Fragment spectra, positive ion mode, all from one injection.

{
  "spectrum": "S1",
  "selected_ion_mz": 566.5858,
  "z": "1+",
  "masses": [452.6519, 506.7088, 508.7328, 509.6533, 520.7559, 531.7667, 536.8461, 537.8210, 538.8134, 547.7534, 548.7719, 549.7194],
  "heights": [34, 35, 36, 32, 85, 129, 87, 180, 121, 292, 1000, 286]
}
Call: Composition C37H76NO2+; not identified further. This scan alone may not settle the call. Observed at 65.1 min.

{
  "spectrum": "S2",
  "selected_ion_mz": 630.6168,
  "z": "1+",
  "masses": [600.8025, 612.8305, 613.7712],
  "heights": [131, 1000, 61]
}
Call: Composition C42H80NO2+; not identified further. This scan alone may not settle the call. Much of the strong signal is not assigned to this ion. Observed at 64.8 min.

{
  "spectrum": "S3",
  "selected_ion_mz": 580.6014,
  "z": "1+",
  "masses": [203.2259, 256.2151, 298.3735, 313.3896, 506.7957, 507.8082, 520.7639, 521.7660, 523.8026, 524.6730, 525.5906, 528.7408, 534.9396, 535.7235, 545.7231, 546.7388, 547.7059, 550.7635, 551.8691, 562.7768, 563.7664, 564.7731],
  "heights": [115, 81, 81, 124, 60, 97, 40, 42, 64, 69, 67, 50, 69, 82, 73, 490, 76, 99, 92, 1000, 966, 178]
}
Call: Tentative composition C38H78NO2+. This scan alone may not settle the call. Observed at 64.8 min.

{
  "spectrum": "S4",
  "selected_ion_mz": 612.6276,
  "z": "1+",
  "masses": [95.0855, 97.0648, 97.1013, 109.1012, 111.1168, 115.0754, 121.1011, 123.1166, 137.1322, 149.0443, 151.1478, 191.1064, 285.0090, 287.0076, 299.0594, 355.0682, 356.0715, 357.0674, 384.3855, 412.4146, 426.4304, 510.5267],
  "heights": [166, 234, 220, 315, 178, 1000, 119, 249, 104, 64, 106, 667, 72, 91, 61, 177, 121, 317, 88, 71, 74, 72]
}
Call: Small ions: 151.1478 C11H19+, 137.1322 C10H17+, 123.1166 C9H15+, 121.1011 C9H13+, 111.1168 C8H15+, 109.1012 C8H13+, 97.1013 C7H13+, 95.0855 C7H11+. Observed at 65.4 min.

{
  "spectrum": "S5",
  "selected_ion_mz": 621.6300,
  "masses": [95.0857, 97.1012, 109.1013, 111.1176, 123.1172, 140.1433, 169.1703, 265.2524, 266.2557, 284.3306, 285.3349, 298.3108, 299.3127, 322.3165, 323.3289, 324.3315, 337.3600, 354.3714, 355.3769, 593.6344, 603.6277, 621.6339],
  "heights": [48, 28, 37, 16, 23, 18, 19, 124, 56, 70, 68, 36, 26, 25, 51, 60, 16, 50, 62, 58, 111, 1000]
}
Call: Neutral losses: CO to 593.6344. Small ions: 169.1703 C10H21N2+, 140.1433 C9H18N+, 123.1172 C9H15+, 111.1176 C8H15+, 109.1013 C8H13+, 97.1012 C7H13+, 95.0857 C7H11+. Observed at 64.8 min.

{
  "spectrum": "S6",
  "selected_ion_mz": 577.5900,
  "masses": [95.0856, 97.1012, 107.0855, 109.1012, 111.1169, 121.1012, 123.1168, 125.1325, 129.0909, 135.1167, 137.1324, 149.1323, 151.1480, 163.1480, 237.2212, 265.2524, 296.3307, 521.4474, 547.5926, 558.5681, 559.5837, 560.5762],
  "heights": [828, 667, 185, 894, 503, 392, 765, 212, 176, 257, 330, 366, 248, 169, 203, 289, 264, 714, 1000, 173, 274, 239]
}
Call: Ion C39H77O2+, likely [M+H]+ of C39H76O2; structure open. Confidence 0.77. Observed at 64.8 min.
Peak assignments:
m/z 95.0856 C7H11+
m/z 97.1012 C7H13+
m/z 107.0855 C8H11+
m/z 109.1012 C8H13+
m/z 111.1169 C8H15+
m/z 121.1012 C9H13+
m/z 123.1168 C9H15+
m/z 125.1325 C9H17+
m/z 129.0909 C7H13O2+
m/z 135.1167 C10H15+
m/z 137.1324 C10H17+
m/z 149.1323 C11H17+
m/z 151.1480 C11H19+
m/z 163.1480 C12H19+
m/z 237.2212 C16H29O+
m/z 265.2524 C18H33O+
m/z 559.5837 C39H75O+ (loss of H2O)

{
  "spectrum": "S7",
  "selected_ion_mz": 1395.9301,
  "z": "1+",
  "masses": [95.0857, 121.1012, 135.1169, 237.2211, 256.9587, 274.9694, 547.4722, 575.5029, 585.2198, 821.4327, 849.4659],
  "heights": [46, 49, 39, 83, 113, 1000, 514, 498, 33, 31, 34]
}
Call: Ion C75H138NaO17P2+, likely [M+Na]+ of C75H138O17P2; structure open. Class: Glycerophospholipids. Confidence 0.82. Observed at 64.9 min.
Peak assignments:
m/z 95.0857 C7H11+
m/z 121.1012 C9H13+
m/z 237.2211 C16H29O+
m/z 256.9587 C3H8NaO8P2+
m/z 274.9694 C3H10NaO9P2+

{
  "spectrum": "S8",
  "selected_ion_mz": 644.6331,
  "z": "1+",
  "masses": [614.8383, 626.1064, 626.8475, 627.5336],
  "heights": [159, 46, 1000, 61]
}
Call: Composition C43H82NO2+; not identified further. This scan alone may not settle the call. Much of the strong signal is not assigned to this ion. Observed at 65.1 min.

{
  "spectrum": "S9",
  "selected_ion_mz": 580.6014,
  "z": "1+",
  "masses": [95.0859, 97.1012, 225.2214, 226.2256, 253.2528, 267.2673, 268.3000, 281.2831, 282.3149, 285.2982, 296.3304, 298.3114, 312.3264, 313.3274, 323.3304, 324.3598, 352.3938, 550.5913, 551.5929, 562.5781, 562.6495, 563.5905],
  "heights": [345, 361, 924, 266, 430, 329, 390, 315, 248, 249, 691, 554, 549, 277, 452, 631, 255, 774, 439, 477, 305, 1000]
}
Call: Ion C38H78NO2+, likely [M+H]+ of C38H77NO2; structure open. This scan alone may not settle the call. Confidence 0.85. Observed at 64.8 min.
Peak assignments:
m/z 95.0859 C7H11+
m/z 97.1012 C7H13+
m/z 225.2214 C15H29O+
m/z 253.2528 C17H33O+
m/z 267.2673 C18H35O+
m/z 268.3000 C18H38N+
m/z 281.2831 C19H37O+
m/z 282.3149 C19H40N+
m/z 296.3304 C20H42N+
m/z 298.3114 C19H40NO+
m/z 312.3264 C20H42NO+
m/z 323.3304 C22H43O+
m/z 352.3938 C24H50N+
m/z 550.5913 C37H76NO+ (loss of CH2O)

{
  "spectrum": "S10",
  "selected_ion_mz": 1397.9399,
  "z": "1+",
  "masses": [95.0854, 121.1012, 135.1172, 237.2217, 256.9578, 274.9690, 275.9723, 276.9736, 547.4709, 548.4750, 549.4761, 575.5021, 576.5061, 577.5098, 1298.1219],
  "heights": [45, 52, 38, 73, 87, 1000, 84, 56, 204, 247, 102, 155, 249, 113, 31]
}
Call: Tentative composition C75H138NaO17P2+. What was isolated is the M+2 isotope of that ion. Observed at 65.0 min.

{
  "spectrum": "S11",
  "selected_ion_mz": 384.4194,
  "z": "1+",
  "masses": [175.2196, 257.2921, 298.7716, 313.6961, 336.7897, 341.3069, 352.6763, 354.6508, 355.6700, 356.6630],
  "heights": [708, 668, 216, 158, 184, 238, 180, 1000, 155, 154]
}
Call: Composition C25H54NO+; not identified further. This scan alone may not settle the call. Much of the strong signal is not assigned to this ion. Observed at 64.9 min.

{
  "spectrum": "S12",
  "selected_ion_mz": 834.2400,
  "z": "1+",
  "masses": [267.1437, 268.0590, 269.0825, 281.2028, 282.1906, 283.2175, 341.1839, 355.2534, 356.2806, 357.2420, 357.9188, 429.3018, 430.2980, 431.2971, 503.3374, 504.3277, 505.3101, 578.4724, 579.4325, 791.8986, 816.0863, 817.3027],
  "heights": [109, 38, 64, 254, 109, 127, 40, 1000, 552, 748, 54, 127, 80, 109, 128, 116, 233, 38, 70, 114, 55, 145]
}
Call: Likely siloxane background ion. This scan alone may not settle the call. Confidence 0.93. Observed at 65.4 min.

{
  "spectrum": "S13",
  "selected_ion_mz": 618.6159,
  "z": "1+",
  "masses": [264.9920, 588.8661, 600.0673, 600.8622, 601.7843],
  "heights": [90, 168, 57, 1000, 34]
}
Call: Composition C41H80NO2+; not identified further. This scan alone may not settle the call. Much of the strong signal is not assigned to this ion. Observed at 65.1 min.

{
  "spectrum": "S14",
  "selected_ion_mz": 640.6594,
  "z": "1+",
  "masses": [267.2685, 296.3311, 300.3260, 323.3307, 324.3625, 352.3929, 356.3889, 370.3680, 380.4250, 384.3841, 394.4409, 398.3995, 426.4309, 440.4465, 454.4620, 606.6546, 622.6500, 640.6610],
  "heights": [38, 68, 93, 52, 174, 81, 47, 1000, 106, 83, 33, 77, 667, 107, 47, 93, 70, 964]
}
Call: Tentative composition C41H86NO3+. Confidence 0.81. Observed at 65.2 min.
Peak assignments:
m/z 296.3311 C20H42N+
m/z 300.3260 C19H42NO+
m/z 323.3307 C22H43O+
m/z 324.3625 C22H46N+
m/z 352.3929 C24H50N+
m/z 356.3889 C23H50NO+
m/z 370.3680 C23H48NO2+
m/z 380.4250 C26H54N+
m/z 384.3841 C24H50NO2+
m/z 398.3995 C25H52NO2+
m/z 426.4309 C27H56NO2+
m/z 440.4465 C28H58NO2+
m/z 454.4620 C29H60NO2+
m/z 622.6500 C41H84NO2+ (loss of H2O)
m/z 640.6610 C41H86NO3+ precursor

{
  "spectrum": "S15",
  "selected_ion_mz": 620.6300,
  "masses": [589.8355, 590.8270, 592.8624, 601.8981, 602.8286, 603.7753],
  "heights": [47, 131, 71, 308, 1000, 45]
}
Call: Likely inorganic or metal-containing ion. This scan alone may not settle the call. Confidence 0.78. Observed at 65.3 min.

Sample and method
Organism: Homo sapiens
Instrument: LTQ Orbitrap Velos
Preparation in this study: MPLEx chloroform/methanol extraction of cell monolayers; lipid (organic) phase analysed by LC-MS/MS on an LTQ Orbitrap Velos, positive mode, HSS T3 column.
Time: 12 h
Treatment: mock infection
Method: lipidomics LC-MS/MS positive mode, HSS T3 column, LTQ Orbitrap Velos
Material: primary human airway epithelial cells
Dataset: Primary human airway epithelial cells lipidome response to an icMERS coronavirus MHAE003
